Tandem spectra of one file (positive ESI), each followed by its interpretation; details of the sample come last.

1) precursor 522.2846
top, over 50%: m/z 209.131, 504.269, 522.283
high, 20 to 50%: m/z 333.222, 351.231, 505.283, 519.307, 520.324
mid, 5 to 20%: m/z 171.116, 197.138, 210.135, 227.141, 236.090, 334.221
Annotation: Small ions: 171.116 C13H15+. No formula scored well. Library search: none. Retention time: 5.0 min.

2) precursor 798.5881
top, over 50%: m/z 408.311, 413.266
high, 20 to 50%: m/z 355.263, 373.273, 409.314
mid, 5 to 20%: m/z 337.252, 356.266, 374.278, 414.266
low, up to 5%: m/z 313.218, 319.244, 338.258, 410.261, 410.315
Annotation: Ion formula probably C48H80NO8+. This ion alone may not settle the call. Retention time: 5.4 min.
Peaks: 337.252 = C24H33O+ | 355.263 = C24H35O2+ | 373.273 = C24H37O3+ | 408.311 = C24H42NO4+ | 413.266 = C26H37O4+

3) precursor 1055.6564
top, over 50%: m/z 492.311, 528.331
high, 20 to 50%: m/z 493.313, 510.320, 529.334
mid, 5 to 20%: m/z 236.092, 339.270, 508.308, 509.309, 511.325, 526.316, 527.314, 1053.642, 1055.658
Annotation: Ion formula probably C62H91N2O12+. Retention time: 5.5 min.

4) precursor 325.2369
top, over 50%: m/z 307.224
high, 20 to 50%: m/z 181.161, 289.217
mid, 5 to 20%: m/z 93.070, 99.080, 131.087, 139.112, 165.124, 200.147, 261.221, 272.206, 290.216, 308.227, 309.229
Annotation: Ion formula probably C19H33O4+. Retention time: 5.7 min.

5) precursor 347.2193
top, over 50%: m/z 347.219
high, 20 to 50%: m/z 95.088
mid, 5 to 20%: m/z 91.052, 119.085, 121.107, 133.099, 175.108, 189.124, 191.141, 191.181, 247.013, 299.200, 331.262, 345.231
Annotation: Small ions: 119.085 C9H11+. No formula scored well. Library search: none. Retention time: 5.7 min.

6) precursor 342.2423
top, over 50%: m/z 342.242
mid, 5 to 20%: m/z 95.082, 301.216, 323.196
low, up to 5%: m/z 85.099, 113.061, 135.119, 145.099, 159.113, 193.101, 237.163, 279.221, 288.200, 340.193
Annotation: Ion formula probably C22H32NO2+. Retention time: 5.8 min.

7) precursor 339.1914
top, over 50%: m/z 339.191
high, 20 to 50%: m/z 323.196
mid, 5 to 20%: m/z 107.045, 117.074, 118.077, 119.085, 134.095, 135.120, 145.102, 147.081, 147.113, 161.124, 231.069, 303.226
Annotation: Ion formula probably C20H28NaO3+. This ion alone may not settle the call. Retention time: 5.8 min.

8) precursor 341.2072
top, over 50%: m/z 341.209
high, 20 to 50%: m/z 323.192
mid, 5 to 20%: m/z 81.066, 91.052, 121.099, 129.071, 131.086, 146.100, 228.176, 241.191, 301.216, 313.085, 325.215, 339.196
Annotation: Ion formula probably C20H30NaO3+. Retention time: 5.8 min.

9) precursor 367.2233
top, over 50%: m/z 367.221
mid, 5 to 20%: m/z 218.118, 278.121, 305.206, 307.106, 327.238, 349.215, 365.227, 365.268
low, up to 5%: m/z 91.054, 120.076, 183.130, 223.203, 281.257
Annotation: Ion formula probably C22H32NaO3+. Retention time: 6.0 min.

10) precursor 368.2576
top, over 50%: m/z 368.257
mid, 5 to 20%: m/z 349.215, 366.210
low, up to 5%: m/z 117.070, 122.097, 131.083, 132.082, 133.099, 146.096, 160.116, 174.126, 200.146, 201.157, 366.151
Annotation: The ion is C24H34NO2+. This ion alone may not settle the call. Retention time: 6.1 min.

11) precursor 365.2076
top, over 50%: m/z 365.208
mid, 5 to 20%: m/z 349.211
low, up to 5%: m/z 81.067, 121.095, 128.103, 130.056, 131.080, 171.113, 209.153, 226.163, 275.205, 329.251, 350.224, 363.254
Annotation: The ion is C22H30NaO3+. This ion alone may not settle the call. Retention time: 6.1 min.

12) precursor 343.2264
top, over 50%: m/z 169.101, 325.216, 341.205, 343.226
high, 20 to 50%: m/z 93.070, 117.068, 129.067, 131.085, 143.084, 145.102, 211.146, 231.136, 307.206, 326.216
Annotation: The ion is C22H31O3+. Retention time: 6.1 min.

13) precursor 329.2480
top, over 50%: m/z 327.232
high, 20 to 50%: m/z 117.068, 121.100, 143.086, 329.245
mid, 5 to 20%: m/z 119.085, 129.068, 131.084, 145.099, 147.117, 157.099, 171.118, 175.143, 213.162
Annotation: Ion formula probably C22H33O2+. Retention time: 6.1 min.

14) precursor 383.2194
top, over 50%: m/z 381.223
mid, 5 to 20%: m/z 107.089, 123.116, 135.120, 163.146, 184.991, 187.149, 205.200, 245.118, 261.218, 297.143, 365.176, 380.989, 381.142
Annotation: Small ions: 123.116 C9H15+. No formula scored well. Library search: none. Retention time: 6.1 min.

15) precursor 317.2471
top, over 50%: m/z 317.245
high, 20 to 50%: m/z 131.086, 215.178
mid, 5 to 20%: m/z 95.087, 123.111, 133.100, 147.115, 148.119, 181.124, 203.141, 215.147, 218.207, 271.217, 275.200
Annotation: The ion is C21H33O2+. Retention time: 7.1 min.

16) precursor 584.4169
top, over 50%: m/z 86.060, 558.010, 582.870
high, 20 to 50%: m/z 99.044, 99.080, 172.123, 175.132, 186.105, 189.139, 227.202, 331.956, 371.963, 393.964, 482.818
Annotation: Small ions: 99.080 C6H11O+, 99.044 C5H7O2+, 86.060 C4H8NO+. No formula scored well. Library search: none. Retention time: 8.6 min.

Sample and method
Species: Homo sapiens
Acquired on: maXis
Study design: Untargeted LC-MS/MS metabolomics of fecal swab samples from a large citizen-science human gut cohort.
Clinical group: unhealthy (not otherwise specified)
Material: feces
Extract: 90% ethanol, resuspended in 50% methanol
Title: AmericanGut3K dataset
Accession: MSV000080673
